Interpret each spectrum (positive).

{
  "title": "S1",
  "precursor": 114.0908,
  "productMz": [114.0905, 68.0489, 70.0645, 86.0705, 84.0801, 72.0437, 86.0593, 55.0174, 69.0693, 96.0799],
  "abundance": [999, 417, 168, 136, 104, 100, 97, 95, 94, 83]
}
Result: Likely formula C6H11NO ([M+H]+, ion C6H12NO+). RT = 11.2 min.
Peak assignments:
- m/z 55.0174 C3H3O+ (C3H9N lost)
- m/z 68.0489 C4H6N+ (C2H6O lost)
- m/z 69.0693 C5H9+ (CH3NO lost)
- m/z 70.0645 C4H8N+ (C2H4O lost)
- m/z 72.0437 C3H6NO+ (C3H6 lost)
- m/z 84.0801 C5H10N+ (CH2O lost)
- m/z 86.0593 C4H8NO+ (C2H4 lost)
- m/z 96.0799 C6H10N+ (H2O lost)
- m/z 114.0905 C6H12NO+ (precursor)
Chance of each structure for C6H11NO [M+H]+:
- 0.33 Caprolactam, OC1=NCCCCC1
- 0.05 2-imino-4-methylpentanal, CC(C)CC(=N)C=O
- 0.05 2-iminohexanal, CCCCC(=N)C=O
- 0.57 something else

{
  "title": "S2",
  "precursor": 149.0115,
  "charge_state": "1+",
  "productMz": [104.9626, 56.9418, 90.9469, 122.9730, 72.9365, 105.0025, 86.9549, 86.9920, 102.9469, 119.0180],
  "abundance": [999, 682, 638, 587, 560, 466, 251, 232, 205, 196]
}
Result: Likely inorganic or metal-containing ion. RT = 11.2 min

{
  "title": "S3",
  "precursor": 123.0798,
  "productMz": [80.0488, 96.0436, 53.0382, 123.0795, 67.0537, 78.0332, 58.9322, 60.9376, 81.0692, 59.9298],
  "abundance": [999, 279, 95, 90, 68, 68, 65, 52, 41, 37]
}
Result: Ion formula probably C8H11O+. This ion alone may not settle the call. Much of the strong signal is not assigned to this ion. RT = 11.2 min

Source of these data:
Sample origin: Homo sapiens
MS platform: Orbitrap Fusion Lumos
Extract: cold ethanol protein precipitation
Group: suite 1 material A
Method: C18 HSS T3, positive mode
Material: plasma (NIST RM 8231 suite)
Project: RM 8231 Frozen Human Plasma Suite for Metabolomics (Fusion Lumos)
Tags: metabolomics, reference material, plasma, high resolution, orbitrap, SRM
